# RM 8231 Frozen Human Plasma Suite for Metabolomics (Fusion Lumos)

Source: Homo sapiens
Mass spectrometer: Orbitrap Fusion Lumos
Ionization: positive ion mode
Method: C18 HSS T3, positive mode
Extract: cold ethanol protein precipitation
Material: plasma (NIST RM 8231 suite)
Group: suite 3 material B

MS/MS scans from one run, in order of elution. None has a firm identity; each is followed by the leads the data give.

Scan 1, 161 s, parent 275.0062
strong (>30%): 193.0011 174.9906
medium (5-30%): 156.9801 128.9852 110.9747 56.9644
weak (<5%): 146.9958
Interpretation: Reads as metal adduct ion. Confidence 0.89.

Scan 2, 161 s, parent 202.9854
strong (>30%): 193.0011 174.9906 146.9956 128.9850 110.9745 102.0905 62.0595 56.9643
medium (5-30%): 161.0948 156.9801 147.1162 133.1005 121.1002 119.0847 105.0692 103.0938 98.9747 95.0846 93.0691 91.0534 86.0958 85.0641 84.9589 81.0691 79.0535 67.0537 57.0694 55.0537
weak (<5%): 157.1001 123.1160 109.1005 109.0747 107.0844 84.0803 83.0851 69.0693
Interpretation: Precursor loses CO to 174.9906, CH2O2 to 156.9801, C2H2O3 to 128.9850. No formula scored well. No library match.

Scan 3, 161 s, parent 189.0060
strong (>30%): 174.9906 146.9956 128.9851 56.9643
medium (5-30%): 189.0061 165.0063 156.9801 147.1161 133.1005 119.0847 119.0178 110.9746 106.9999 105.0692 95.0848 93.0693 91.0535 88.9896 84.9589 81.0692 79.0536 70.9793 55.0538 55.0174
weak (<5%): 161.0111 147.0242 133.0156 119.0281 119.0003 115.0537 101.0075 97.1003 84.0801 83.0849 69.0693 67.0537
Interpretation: Precursor loses CH4O to 156.9801, C2H2O to 146.9956, C2H4O2 to 128.9851, C5H8O4 to 56.9643. Low-mass fragments fit 55.0174 C3H3O+. No formula scored well. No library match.

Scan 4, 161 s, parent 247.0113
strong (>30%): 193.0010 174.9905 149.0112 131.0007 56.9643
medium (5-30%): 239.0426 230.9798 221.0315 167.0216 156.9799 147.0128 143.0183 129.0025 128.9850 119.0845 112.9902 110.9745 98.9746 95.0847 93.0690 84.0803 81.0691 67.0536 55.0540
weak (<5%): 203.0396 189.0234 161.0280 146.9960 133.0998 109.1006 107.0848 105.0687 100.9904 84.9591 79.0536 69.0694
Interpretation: Low-mass fragments fit 67.0536 C5H7+, 55.0540 C4H7+. Formula candidates: C5H13O7P2+ 0.12. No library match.

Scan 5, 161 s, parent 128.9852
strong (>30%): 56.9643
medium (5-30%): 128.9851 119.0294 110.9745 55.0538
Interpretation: Reads as metal adduct ion. Confidence 0.77.

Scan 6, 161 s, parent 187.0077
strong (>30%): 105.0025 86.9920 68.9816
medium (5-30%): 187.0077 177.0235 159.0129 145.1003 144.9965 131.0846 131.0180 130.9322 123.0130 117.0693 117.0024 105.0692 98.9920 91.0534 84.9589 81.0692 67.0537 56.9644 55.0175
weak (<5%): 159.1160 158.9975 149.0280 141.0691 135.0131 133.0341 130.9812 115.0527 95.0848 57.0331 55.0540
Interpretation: Precursor loses CO to 159.0129. No formula scored well. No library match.

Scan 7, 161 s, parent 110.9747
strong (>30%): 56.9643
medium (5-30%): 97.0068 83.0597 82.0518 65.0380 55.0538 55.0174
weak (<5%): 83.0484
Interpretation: Reads as calcium adduct ion (CaC3H3O2+). Confidence 0.67.

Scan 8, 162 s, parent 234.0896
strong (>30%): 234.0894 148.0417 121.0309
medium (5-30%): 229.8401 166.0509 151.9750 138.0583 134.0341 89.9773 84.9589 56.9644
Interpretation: Formula candidates: C8H16N3O3S+ 0.27. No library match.

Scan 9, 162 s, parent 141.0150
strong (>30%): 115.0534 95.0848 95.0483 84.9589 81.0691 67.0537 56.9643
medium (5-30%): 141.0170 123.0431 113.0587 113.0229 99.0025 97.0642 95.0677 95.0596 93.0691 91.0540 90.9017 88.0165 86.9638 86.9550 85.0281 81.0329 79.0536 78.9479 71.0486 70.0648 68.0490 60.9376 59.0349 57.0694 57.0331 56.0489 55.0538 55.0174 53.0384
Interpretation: Low-mass fragments fit 85.0281 C4H5O2+, 57.0331 C3H5O+, 55.0174 C3H3O+. No formula scored well. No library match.

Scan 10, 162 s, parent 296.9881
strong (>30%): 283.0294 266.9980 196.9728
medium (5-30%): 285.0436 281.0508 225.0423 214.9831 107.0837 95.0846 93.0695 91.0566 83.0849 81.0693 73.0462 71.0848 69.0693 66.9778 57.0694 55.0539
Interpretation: Low-mass fragments fit 95.0846 C7H11+, 93.0695 C7H9+, 83.0849 C6H11+, 81.0693 C6H9+, 71.0848 C5H11+, 69.0693 C5H9+, 57.0694 C4H9+, 55.0539 C4H7+. No formula scored well. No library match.

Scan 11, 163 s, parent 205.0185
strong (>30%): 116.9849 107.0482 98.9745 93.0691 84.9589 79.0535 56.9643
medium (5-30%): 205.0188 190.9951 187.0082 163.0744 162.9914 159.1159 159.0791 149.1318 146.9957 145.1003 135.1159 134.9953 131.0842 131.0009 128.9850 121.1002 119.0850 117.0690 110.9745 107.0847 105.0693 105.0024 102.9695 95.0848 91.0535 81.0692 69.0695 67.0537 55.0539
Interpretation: Reads as calcium adduct ion (CaC4H11N3O2S+). Confidence 0.53.

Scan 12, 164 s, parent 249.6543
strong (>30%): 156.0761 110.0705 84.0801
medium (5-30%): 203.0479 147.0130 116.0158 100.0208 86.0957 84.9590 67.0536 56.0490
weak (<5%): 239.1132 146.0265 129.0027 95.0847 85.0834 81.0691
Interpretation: No formula scored well. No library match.

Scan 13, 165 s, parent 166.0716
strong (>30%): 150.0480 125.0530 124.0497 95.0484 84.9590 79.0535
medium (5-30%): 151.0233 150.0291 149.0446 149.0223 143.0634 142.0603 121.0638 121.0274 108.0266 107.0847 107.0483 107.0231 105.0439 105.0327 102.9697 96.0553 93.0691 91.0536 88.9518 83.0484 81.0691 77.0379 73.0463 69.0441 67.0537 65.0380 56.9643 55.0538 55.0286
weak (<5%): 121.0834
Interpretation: C6H8N5O+; most likely C6H7N5O as [M+H]+. No structure assigned.

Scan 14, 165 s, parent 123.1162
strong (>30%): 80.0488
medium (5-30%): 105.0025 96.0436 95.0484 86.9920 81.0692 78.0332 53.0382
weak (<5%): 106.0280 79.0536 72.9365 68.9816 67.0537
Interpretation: Ion formula probably C9H15+. The call may need more than this one scan. Much of the strong signal is not assigned to this ion.

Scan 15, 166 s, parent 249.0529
strong (>30%): 156.0761 110.0707 84.0804 [C5H10N+]
medium (5-30%): 203.0477 [C7H11N2O3S+ (loss of CH2O2)] 162.0213 [C5H8NO3S+ (loss of C3H5NO2)] 147.0132 146.0265 [C5H8NO2S+] 116.0159 [C4H6NOS+] 100.0210 [C4H6NS+] 86.0960 [C5H12N+] 67.0539 [C5H7+] 56.0493 [C3H6N+]
weak (<5%): 239.1127 221.0327 144.0109 88.0389 81.0694
Interpretation: C8H13N2O5S+; most likely C8H12N2O5S as [M+H]+. No structure assigned. Likely class: Carboxylic acids and derivatives. Confidence 0.77.
